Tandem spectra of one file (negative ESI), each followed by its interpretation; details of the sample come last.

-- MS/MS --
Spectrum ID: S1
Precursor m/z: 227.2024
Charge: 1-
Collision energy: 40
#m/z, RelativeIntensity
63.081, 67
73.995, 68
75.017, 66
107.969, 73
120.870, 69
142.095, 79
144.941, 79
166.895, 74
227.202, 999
Best ion formula, uncertain: C14H27O2-. tR 0.7 min.

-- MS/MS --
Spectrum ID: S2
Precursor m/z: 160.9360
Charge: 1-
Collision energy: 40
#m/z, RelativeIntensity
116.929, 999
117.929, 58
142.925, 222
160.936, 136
Reads as inorganic or metal-containing ion. tR 0.7 min.

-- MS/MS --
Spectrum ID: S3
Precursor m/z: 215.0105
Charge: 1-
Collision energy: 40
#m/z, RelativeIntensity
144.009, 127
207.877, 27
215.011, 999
Best ion formula, uncertain: C10H3N2O4-. A better scan would help confirm this. tR 0.7 min.
Structure candidates for C10H4N2O4 [M-H]-, most likely first: pyrrolo[3,4-f]isoindole-1,3,5,7-tetrone, O=c1[nH]c(=O)c2cc3c(=O)[nH]c(=O)c3cc12 0.31 | 1,7-dihydropyrrolo[3,2-f]indole-2,3,5,6-tetrone, O=c1[nH]c2cc3[nH]c(=O)c(=O)c3cc2c1=O 0.13 | 1,5-dihydropyrrolo[2,3-f]indole-2,3,6,7-tetrone, O=c1[nH]c2cc3c(=O)c(=O)[nH]c3cc2c1=O 0.06 | not listed 0.50

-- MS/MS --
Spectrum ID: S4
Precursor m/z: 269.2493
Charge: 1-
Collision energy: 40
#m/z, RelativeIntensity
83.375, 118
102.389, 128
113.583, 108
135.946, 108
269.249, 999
Best ion formula, uncertain: C17H33O2-. A better scan would help confirm this. tR 0.8 min.

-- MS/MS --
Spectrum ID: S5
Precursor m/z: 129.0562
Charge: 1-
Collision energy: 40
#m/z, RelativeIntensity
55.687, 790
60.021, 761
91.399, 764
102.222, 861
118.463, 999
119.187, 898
Best ion formula, uncertain: C6H9O3-. A better scan would help confirm this. Some main peaks are unassigned, so the spectrum may be mixed. tR 0.8 min.

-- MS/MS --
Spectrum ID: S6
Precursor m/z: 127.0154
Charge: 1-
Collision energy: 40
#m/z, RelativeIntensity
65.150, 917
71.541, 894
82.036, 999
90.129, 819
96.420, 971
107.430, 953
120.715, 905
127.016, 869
Best ion formula, uncertain: C4H3N2O3-. A better scan would help confirm this. Some main peaks are unassigned, so the spectrum may be mixed. tR 0.8 min.

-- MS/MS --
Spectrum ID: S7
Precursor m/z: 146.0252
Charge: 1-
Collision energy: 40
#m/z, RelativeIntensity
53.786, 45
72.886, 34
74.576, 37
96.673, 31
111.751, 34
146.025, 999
Best ion formula, uncertain: C8H4NO2-. A better scan would help confirm this. tR 0.9 min.

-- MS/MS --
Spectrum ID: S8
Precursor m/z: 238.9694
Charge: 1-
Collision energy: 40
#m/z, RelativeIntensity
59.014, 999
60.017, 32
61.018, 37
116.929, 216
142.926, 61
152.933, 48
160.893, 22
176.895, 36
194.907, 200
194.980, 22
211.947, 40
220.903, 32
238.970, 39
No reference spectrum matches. Candidate ion formulas, none certain: C6H7O6S2- (37% of fragment height). Top candidate: [M-H]- of C6H8O6S2. Under C6H7O6S2-: peaks explained: 152.933 C2HO4S2-, 59.014 C2H3O2-. tR 0.9 min.

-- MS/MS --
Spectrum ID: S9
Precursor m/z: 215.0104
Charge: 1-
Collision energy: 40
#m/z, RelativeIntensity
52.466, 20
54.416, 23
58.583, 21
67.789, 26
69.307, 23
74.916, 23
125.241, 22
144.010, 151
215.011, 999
The ion is C10H3N2O4-. A better scan would help confirm this. tR 0.9 min.

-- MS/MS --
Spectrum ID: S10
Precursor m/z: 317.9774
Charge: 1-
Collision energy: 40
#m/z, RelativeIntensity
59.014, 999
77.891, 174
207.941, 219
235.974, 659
Reads as inorganic or metal-containing ion. tR 0.9 min.

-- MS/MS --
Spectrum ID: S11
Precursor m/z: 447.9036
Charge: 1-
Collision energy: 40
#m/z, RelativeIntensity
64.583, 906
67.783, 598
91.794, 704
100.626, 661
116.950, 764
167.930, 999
Reads as inorganic or metal-containing ion. A better scan would help confirm this. tR 0.9 min.

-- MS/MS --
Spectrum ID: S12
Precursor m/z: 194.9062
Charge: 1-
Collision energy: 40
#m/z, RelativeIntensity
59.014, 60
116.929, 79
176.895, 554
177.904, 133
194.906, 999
Reads as inorganic or metal-containing ion. tR 0.9 min.

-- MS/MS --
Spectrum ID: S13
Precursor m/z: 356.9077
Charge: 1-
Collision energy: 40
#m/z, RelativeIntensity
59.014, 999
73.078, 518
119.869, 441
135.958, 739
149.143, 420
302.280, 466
Reads as inorganic or metal-containing ion. A better scan would help confirm this. tR 1.0 min.

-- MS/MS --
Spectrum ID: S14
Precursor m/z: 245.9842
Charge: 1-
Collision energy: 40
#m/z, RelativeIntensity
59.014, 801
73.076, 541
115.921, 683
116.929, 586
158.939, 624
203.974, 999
Reads as inorganic or metal-containing ion. tR 1.0 min.

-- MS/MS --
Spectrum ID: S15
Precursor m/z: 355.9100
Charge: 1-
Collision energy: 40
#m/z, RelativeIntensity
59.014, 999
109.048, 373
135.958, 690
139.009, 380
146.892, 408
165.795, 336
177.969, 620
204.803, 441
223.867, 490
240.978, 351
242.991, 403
Reads as inorganic or metal-containing ion. tR 1.0 min.

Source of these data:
Source: Mus musculus
Mass spectrometer: Thermo Q Exactive HF hybrid Orbitrap
Preparation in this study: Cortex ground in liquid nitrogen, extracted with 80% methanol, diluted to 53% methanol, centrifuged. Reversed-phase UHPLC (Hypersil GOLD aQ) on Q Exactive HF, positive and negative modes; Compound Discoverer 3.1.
Genotype: FMR1 knockout
Material: anterior cingulate cortex
Run details: treatment: KO; chromatography: Reversed phase; Thermo Hypersil GOLD aQ (100 x 2.1mm,1.9um); sample source: Anterior Cingulate Cortex
Data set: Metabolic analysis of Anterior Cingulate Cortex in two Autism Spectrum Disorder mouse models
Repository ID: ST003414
